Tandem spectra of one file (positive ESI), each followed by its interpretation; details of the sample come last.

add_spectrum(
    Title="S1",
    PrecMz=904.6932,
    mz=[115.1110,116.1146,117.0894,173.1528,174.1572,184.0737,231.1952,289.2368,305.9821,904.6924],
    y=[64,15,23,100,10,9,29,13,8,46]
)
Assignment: Tentative composition C46H98NO15+. Eluted at 6.0 min.
Possible structures for C46H94O15 [M+NH4]+ (probability): CCCCOCC(C)OCC(C)OCC(C)OCC(C)OCC(C)OCC(C)OCC(C)OCC(C)OCC(C)OCC(C)OCC(C)OCC(C)OCC(C)OCC(C)O (43%) | CCCCOC(C)COC(C)COC(C)COC(C)COC(C)COC(C)COC(C)COC(C)COC(C)COC(C)COC(C)COC(C)COC(C)COC(C)CO (9%) | something else (48%)
Peaks: m/z 115.1110 C7H15O+ | m/z 173.1528 C10H21O2+ | m/z 231.1952 C13H27O3+ | m/z 289.2368 C16H33O4+ | m/z 904.6924 C46H98NO15+ precursor

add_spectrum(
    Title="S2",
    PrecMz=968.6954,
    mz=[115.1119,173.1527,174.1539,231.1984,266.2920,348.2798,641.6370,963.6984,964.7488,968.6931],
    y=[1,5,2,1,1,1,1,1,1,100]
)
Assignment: By mass alone: 173.1527 C10H21O2+, 115.1119 C7H15O+. Eluted at 6.3 min.

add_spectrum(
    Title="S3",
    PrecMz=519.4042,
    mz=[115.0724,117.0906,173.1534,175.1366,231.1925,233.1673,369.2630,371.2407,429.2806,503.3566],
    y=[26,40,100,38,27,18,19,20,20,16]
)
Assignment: Tentative composition C32H55O5+. Some main peaks are unassigned, so the spectrum may be mixed. Eluted at 6.5 min.

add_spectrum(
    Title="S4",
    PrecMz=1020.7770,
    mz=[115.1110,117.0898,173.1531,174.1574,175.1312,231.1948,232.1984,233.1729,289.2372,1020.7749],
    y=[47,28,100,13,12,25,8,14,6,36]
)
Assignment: Tentative composition C52H110NO17+. Eluted at 6.5 min.
Possible structures for C52H106O17 [M+NH4]+ (probability): CCCCOCC(C)OCC(C)OCC(C)OCC(C)OCC(C)OCC(C)OCC(C)OCC(C)OCC(C)OCC(C)OCC(C)OCC(C)OCC(C)OCC(C)OCC(C)OCC(C)O (48%) | something else (52%)
Peaks: m/z 115.1110 C7H15O+ | m/z 117.0898 C6H13O2+ | m/z 173.1531 C10H21O2+ | m/z 175.1312 C9H19O3+ | m/z 231.1948 C13H27O3+ | m/z 233.1729 C12H25O4+ | m/z 289.2372 C16H33O4+ | m/z 1020.7749 C52H110NO17+ precursor

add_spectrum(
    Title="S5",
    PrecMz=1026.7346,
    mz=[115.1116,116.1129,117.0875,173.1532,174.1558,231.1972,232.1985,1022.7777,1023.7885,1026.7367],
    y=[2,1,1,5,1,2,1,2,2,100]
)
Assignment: By mass alone: 173.1532 C10H21O2+, 115.1116 C7H15O+. Eluted at 6.5 min.

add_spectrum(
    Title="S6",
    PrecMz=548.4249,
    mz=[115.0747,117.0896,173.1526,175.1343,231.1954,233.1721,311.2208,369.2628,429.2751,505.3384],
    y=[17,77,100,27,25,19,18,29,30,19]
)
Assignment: By mass alone: 173.1526 C10H21O2+, 115.0747 C6H11O2+. Eluted at 6.7 min.

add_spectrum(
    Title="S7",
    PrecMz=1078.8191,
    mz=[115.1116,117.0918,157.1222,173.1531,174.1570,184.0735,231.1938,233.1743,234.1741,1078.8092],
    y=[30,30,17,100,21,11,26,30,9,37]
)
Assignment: By mass alone: 173.1531 C10H21O2+, 157.1222 C9H17O2+, 115.1116 C7H15O+. Eluted at 6.8 min.

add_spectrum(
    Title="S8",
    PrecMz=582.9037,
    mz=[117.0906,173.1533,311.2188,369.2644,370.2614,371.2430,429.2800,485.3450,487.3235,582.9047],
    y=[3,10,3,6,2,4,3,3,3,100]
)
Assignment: By mass alone: 173.1533 C10H21O2+, 117.0906 C6H13O2+. Eluted at 6.9 min.

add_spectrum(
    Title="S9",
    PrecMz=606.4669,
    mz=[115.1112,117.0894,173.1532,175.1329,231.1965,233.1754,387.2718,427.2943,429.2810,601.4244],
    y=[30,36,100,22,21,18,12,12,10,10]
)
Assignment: By mass alone: 173.1532 C10H21O2+, 115.1112 C7H15O+. Eluted at 7.1 min.

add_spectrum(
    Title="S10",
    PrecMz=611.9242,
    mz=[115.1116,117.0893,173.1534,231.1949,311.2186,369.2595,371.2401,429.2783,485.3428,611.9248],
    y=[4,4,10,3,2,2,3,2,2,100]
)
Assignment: By mass alone: 173.1534 C10H21O2+, 115.1116 C7H15O+. Eluted at 7.1 min.

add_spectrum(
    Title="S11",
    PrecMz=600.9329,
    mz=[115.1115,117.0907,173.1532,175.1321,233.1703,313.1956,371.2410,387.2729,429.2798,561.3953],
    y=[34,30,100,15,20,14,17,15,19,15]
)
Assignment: By mass alone: 173.1532 C10H21O2+, 117.0907 C6H13O2+, 115.1115 C7H15O+. Eluted at 7.1 min.

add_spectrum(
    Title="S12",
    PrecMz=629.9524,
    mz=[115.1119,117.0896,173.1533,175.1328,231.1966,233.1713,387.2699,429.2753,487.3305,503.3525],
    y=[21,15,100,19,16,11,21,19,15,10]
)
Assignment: By mass alone: 173.1533 C10H21O2+. Eluted at 7.3 min.

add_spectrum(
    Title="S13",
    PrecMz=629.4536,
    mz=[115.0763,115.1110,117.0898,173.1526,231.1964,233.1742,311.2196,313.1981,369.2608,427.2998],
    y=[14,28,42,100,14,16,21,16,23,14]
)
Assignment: By mass alone: 115.1110 C7H15O+. Eluted at 7.4 min.

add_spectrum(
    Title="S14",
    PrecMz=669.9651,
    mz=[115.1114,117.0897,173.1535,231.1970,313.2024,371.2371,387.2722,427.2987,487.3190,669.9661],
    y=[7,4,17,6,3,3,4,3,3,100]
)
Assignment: By mass alone: 173.1535 C10H21O2+, 115.1114 C7H15O+. Eluted at 7.5 min.

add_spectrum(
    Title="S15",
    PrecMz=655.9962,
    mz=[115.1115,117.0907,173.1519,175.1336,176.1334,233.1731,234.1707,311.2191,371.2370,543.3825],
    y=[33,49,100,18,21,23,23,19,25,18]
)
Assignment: By mass alone: 117.0907 C6H13O2+, 115.1115 C7H15O+. Eluted at 7.5 min.

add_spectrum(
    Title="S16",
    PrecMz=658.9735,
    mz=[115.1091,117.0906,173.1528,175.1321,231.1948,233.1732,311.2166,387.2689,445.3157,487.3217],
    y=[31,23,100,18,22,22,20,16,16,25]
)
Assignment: By mass alone: 173.1528 C10H21O2+, 117.0906 C6H13O2+. Eluted at 7.5 min.

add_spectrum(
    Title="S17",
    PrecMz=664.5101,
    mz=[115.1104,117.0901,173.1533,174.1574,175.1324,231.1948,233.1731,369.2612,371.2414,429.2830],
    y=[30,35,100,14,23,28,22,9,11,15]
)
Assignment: By mass alone: 173.1533 C10H21O2+. Eluted at 7.5 min.

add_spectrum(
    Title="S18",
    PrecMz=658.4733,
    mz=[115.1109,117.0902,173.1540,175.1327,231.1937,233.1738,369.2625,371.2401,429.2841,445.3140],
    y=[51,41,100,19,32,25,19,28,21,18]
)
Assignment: By mass alone: 117.0902 C6H13O2+, 115.1109 C7H15O+. Eluted at 7.5 min.

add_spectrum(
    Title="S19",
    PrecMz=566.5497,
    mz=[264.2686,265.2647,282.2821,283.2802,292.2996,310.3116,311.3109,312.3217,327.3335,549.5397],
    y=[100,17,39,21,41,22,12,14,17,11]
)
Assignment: Ion formula C36H72NO3+; adduct and structure open. Eluted at 7.6 min.

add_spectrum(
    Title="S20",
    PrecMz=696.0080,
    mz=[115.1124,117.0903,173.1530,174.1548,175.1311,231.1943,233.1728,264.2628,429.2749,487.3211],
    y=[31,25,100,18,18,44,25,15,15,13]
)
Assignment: By mass alone: 173.1530 C10H21O2+, 117.0903 C6H13O2+. Eluted at 7.6 min.

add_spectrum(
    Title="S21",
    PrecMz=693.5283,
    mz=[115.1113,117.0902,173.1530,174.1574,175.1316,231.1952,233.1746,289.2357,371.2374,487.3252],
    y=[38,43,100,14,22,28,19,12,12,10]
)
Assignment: By mass alone: 173.1530 C10H21O2+, 117.0902 C6H13O2+, 115.1113 C7H15O+. Eluted at 7.7 min.

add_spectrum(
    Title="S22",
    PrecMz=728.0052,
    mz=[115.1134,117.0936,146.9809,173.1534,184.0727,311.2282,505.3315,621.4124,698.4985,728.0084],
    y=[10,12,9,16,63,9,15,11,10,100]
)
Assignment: By mass alone: 173.1534 C10H21O2+. Eluted at 7.9 min.

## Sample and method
Organism: Mus musculus
Instrument: impact
Sample: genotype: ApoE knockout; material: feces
Data set: ApoE-Knockout Mice Hypoxia Antibiotics
